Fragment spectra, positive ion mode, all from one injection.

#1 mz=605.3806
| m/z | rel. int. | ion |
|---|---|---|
| 89.0610 | 7 | C4H9O2+ |
| 103.0763 | 56 | C5H11O2+ |
| 104.0793 | 5 |  |
| 117.0920 | 8 | C6H13O2+ |
| 131.0730 | 7 |  |
| 133.0872 | 100 |  |
| 147.1029 | 52 | C7H15O3+ |
| 175.1021 | 7 |  |
| 177.1145 | 29 |  |
| 221.1404 | 5 |  |
[M+H]+ of C27H56O14; best candidate, uncertain: COCCOCCOCCOCCOCCOCCOCCOCCOCCOCCOCCOCCOCCO. Likely class: Organooxygen compounds. Estimated probability 0.58. Retention time: 445 s.
Candidates for C27H56O14 [M+H]+, with the chance of each: COCCOCCOCCOCCOCCOCCOCCOCCOCCOCCOCCOCCOCCO (0.58) | something else (0.42)

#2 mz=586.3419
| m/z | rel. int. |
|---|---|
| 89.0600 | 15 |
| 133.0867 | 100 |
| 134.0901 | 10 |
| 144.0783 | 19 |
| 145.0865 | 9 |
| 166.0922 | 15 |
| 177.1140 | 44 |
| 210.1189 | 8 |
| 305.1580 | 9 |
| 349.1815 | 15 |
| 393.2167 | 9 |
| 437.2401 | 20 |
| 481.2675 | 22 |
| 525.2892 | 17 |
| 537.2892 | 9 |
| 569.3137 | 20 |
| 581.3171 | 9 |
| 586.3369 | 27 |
Mass differences fit NH3 to 569.3137. Low-mass fragments fit 89.0600 C4H9O2+. Retention time: 470 s.

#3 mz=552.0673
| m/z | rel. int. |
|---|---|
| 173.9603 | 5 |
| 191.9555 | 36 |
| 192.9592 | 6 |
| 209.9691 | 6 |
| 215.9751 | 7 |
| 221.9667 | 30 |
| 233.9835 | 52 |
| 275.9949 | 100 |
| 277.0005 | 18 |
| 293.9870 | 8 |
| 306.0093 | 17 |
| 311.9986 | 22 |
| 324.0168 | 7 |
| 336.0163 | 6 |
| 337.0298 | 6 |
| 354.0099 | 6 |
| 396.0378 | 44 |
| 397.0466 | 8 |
Formula candidates: C14H24N3O16P2+ (score 0.29, explains 100%). Retention time: 151 s.

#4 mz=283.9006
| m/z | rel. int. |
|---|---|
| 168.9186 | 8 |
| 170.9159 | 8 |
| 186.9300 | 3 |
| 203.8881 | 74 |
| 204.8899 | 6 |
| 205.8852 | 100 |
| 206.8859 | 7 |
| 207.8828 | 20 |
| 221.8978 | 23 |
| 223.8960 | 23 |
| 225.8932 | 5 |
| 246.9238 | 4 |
Reads as inorganic or metal-containing ion. Estimated probability 0.80. Retention time: 245 s.

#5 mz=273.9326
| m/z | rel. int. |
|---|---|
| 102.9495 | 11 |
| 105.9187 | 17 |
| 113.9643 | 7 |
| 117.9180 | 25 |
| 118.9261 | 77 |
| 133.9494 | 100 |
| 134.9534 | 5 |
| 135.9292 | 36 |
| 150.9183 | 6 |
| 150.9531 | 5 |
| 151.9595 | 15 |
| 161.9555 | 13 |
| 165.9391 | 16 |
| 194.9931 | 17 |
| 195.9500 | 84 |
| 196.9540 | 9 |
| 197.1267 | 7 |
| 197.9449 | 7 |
Reads as inorganic or metal-containing ion. Estimated probability 0.80. Retention time: 334 s.

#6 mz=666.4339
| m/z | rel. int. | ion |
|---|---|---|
| 89.0606 | 9 | C4H9O2+ |
| 103.0772 | 95 | C5H11O2+ |
| 131.0715 | 9 |  |
| 133.0878 | 100 |  |
| 134.0898 | 7 |  |
| 147.1032 | 77 | C7H15O3+ |
| 161.1166 | 11 |  |
| 177.1140 | 77 |  |
| 178.1164 | 9 |  |
| 191.1287 | 17 | C9H19O4+ |
| 221.1416 | 14 |  |
| 235.1562 | 7 | C11H23O5+ |
| 265.1691 | 11 |  |
| 309.1933 | 10 | C14H29O7+ |
| 323.2112 | 7 | C15H31O7+ |
| 649.4069 | 39 | C29H61O15+ (loss of NH3) |
| 650.4111 | 23 |  |
| 666.4343 | 56 | C29H64NO15+ (precursor) |
[M+NH4]+ of C29H60O15; best candidate, uncertain: COCCOCCOCCOCCOCCOCCOCCOCCOCCOCCOCCOCCOCCOCCO. Likely class: Organooxygen compounds. Estimated probability 0.68. Retention time: 463 s.
Candidates for C29H60O15 [M+NH4]+, with the chance of each: COCCOCCOCCOCCOCCOCCOCCOCCOCCOCCOCCOCCOCCOCCO (0.68) | something else (0.32)

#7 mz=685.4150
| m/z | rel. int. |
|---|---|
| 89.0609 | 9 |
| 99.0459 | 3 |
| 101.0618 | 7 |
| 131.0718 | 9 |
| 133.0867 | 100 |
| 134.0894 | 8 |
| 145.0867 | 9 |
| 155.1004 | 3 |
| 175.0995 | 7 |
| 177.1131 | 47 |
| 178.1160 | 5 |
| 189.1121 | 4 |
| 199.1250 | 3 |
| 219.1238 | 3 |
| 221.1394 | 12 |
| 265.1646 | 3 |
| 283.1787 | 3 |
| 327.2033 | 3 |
Low-mass fragments fit 101.0618 C5H9O2+, 89.0609 C4H9O2+. Retention time: 499 s.

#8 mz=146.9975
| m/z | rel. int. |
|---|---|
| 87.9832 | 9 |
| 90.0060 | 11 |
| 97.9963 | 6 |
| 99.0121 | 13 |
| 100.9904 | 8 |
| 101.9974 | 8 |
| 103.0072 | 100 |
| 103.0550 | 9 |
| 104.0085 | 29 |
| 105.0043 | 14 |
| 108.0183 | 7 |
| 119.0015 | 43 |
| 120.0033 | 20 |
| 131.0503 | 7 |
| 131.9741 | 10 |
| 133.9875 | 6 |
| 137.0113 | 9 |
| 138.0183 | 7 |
Likely magnesium adduct ion: MgC3H7O3S+. Estimated probability 0.72. Retention time: 123 s.

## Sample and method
Organism or sample type: Nostoc calcicola
Acquired on: impact
Preparation in this study: Cyanobacterial extracts fractionated by activity-guided chromatography; bioactive fractions analysed by LC-HRMS/MS (Bruker impact QTOF) and GNPS dereplication.
Fraction: BA7
Data set: Fractionation of strain 142 and 5
